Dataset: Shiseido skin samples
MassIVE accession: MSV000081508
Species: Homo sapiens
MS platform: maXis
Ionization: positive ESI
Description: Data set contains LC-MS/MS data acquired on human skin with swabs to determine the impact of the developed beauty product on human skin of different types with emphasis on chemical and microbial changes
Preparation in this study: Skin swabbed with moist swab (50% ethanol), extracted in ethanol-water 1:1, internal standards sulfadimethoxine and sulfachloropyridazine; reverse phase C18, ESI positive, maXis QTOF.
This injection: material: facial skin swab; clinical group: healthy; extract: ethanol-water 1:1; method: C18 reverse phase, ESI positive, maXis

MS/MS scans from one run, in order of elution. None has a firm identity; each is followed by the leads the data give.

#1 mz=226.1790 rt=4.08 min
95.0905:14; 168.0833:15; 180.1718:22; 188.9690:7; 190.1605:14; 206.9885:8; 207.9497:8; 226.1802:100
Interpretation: Best ion formula, uncertain: C13H24NO2+. This ion alone may not settle the call.

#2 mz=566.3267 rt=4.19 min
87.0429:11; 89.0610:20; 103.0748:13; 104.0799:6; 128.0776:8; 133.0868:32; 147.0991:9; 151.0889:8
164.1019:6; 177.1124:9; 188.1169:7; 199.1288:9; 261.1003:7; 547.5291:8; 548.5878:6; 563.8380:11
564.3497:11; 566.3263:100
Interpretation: Small ions: 89.0610 C4H9O2+, 87.0429 C4H7O2+. Often a marker: 89.0610 (polyethylene glycol unit); isomers are possible.

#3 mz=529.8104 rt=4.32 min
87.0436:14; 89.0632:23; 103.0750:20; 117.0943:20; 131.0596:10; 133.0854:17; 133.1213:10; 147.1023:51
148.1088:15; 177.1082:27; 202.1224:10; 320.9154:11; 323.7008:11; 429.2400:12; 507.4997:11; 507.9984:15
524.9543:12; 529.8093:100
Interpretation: Small ions: 133.1213 C7H17O2+, 87.0436 C4H7O2+.

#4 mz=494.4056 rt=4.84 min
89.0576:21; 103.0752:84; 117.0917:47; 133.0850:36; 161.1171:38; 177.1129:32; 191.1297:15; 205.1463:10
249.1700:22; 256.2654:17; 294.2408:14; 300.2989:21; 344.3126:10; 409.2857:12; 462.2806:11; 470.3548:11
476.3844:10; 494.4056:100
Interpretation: Best ion formula, uncertain: C26H56NO7+. The call may need more than this one scan. Estimated probability 0.52.
Fragment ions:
- 103.0752: C5H11O2+
- 117.0917: C6H13O2+
- 161.1171: C8H17O3+
- 191.1297: C9H19O4+
- 249.1700: C12H25O5+
- 256.2654: C16H34NO+
- 344.3126: C20H42NO3+
- 494.4056: precursor

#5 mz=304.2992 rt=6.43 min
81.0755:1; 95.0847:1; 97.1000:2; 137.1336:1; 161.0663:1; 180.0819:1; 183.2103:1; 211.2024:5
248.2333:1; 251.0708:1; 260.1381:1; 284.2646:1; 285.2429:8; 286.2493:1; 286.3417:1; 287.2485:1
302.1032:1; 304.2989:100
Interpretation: Small ions: 137.1336 C10H17+, 97.1000 C7H13+.

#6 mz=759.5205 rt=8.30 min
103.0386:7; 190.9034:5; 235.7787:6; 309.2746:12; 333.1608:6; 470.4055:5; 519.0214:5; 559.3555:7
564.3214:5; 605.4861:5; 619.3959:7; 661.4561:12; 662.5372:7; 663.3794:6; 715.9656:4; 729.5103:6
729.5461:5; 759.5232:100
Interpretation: Neutral losses: CH2O to 729.5103. Small ions: 103.0386 C4H7O3+.

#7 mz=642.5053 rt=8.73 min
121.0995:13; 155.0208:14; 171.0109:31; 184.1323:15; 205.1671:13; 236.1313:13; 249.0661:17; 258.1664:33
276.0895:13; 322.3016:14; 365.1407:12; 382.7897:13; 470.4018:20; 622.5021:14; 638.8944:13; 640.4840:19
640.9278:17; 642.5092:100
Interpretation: Neutral losses: HF to 622.5021.

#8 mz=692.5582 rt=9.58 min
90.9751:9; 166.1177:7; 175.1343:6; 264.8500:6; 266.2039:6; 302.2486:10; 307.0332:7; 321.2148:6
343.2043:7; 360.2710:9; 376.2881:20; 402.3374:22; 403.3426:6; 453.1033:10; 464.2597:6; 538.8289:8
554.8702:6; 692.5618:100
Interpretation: Ranked ion formulas (unconfirmed): C38H79NO7P+, score 0.28.
